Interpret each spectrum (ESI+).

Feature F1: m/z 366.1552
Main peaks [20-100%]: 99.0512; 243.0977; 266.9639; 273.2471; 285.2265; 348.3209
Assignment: Best ion formula, uncertain: C16H25NNaO7+. This ion alone may not settle the call. Eluted at 565 s.

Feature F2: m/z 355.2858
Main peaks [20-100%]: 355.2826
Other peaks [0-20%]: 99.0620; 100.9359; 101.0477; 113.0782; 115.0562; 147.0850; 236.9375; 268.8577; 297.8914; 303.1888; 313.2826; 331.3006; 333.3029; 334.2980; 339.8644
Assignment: Best ion formula, uncertain: C21H39O4+. A better scan would help confirm this. Eluted at 421 s.

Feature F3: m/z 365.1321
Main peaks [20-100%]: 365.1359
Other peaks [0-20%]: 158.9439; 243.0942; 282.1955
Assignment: Best ion formula, uncertain: C20H22NaO5+. A better scan would help confirm this. Eluted at 557 s.

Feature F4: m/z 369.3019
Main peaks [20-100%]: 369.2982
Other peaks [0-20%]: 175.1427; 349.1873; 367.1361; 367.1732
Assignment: Best ion formula, uncertain: C22H41O4+. A better scan would help confirm this. Eluted at 442 s.

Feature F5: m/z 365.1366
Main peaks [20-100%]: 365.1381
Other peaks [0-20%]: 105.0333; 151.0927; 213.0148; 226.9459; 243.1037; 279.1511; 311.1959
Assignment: Best ion formula, uncertain: C20H22NaO5+. This ion alone may not settle the call. Eluted at 503 s.

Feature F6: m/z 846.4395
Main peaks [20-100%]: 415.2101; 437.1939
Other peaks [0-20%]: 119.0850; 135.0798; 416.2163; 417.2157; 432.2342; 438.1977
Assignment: Best ion formula, uncertain: C48H64NO12+. This ion alone may not settle the call. Eluted at 311 s.
Peak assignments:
- 437.1939 C26H29O6+
- 415.2101 C24H31O6+
- 135.0798 C9H11O+
- 119.0850 C9H11+

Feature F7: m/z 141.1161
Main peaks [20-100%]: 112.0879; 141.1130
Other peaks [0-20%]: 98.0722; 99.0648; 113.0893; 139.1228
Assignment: [M+H]+ of C6H12N4; best candidate, uncertain: Methenamine, C1N2CN3CN1CN(C2)C3. Eluted at 592 s.
Peak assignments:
- 141.1130 C6H13N4+ (precursor)
- 112.0879 C5H10N3+
- 98.0722 C4H8N3+
Possible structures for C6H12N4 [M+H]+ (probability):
- 61% Methenamine, C1N2CN3CN1CN(C2)C3
- 7% 1,3,5-triazatricyclo[3.3.1.03,7]nonan-7-amine, NC12CN3CN(CN1C3)C2
- 4% 1,3,5,7-tetrazatricyclo[5.1.1.13,5]decane, C1N2CN1CN1CN(C1)C2
- 28% other

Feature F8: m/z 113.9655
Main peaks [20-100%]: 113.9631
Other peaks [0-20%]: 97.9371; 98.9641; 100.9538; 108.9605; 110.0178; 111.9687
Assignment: Reads as inorganic or metal-containing ion. Eluted at 597 s.

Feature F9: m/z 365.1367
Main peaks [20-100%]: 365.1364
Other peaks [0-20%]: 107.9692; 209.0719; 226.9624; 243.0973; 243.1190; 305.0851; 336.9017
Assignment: Best ion formula, uncertain: C20H22NaO5+. A better scan would help confirm this. Eluted at 544 s.

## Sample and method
Organism or sample type: Homo sapiens
Mass spectrometer: maXis
Material: skin swab
Data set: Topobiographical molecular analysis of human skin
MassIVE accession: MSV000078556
